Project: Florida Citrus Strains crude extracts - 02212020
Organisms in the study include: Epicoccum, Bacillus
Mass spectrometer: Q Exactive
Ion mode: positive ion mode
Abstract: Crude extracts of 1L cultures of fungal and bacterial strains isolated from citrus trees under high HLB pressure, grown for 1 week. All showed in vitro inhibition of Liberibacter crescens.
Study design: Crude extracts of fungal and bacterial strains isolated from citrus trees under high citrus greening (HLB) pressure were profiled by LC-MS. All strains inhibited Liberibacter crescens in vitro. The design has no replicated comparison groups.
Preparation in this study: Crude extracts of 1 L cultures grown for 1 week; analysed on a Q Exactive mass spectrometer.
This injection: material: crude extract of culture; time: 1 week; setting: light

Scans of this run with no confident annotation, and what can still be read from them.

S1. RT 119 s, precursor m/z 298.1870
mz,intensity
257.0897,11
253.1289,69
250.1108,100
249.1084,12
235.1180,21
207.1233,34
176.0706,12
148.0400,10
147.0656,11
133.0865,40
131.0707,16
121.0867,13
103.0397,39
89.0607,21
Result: C12H28NO7+; most likely C12H24O7 as [M+NH4]+. No structure assigned.
Assigned peaks: 89.0607 = C4H9O2+; 103.0397 = C4H7O3+; 121.0867 = C5H13O3+; 131.0707 = C6H11O3+; 133.0865 = C6H13O3+; 147.0656 = C6H11O4+; 207.1233 = C9H19O5+; 235.1180 = C10H19O6+; 253.1289 = C10H21O7+
Possible structures for C12H24O7 [M+NH4]+ (probability): 48% CCOC(=O)COCCOCCOCCOCCO; 52% other

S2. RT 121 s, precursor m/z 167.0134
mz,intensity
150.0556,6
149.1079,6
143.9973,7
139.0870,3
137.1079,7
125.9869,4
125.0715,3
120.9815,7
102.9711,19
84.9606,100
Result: Likely inorganic or metal-containing ion.

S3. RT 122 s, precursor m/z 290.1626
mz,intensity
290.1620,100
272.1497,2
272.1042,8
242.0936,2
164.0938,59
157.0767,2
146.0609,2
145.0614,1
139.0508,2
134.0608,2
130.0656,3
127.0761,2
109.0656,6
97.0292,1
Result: C14H20N5O2+; most likely C14H19N5O2 as [M+H]+. No structure assigned.
Assigned peaks: 109.0656 = C7H9O+; 130.0656 = C9H8N+; 164.0938 = C7H10N5+; 290.1620 = C14H20N5O2+ precursor

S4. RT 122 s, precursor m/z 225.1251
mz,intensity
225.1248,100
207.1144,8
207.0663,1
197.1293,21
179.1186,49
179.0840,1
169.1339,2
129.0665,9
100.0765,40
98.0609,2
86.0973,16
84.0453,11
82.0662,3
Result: Tentative composition C11H17N2O3+. A better scan would help confirm this.
Assigned peaks: 82.0662 = C5H8N+; 84.0453 = C4H6NO+; 86.0973 = C5H12N+; 98.0609 = C5H8NO+; 100.0765 = C5H10NO+; 129.0665 = C5H9N2O2+; 169.1339 = C9H17N2O+; 179.1186 = C10H15N2O+; 197.1293 = C10H17N2O2+; 207.1144 = C11H15N2O2+; 225.1248 = C11H17N2O3+ precursor
Possible structures for C11H18N2O4 [M+H-H2O]+ (probability): 9% Pyroglutamylleucine, CC(C)CC(NC(=O)C1CCC(=O)N1)C(=O)O; 8% CC(C)CC1NC(=O)C(CCC(=O)O)NC1=O; 83% other

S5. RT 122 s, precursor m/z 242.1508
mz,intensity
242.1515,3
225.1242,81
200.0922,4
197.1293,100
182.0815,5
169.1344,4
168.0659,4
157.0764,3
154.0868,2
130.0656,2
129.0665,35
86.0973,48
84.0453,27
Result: Tentatively CC(C)CC1NC(=O)C(CCC(N)=O)NC1=O or a related isomer (C11H19N3O3, [M+H]+). Class: Carboxylic acids and derivatives.
Assigned peaks: 84.0453 = C4H6NO+; 86.0973 = C5H12N+; 129.0665 = C5H9N2O2+; 169.1344 = C9H17N2O+; 182.0815 = C9H12NO3+; 197.1293 = C10H17N2O2+; 225.1242 = C11H17N2O3+; 242.1515 = C11H20N3O3+ precursor
Possible structures for C11H19N3O3 [M+H]+ (probability): 63% CC(C)CC1NC(=O)C(CCC(N)=O)NC1=O; 3% 3-(5-butan-2-yl-3,6-dioxopiperazin-2-yl)propanamide, CCC(C)C1NC(=O)C(CCC(N)=O)NC1=O (in silico); 34% other

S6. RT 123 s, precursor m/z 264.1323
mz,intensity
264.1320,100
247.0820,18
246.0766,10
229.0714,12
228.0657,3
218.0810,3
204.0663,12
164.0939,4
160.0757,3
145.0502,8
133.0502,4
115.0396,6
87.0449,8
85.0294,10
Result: Ion formula C11H19N3NaO3+; adduct and structure open. This ion alone may not settle the call.

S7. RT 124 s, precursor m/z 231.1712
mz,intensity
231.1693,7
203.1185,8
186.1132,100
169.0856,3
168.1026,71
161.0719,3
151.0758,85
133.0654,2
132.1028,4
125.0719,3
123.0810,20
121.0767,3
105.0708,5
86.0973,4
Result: Tentative composition C11H23N2O3+.
Assigned peaks: 86.0973 = C5H12N+; 105.0708 = C8H9+; 123.0810 = C8H11O+; 132.1028 = C6H14NO2+; 168.1026 = C9H14NO2+; 186.1132 = C9H16NO3+; 231.1693 = C11H23N2O3+ precursor

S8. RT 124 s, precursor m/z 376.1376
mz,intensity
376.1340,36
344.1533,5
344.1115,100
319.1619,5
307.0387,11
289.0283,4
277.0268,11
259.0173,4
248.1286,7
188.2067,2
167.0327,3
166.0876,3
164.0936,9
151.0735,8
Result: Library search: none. Tentative formulas, best first: C17H23NNaO7+ (score 0.11, explains 49%). Losses from the precursor: CH4O to 344.1115.
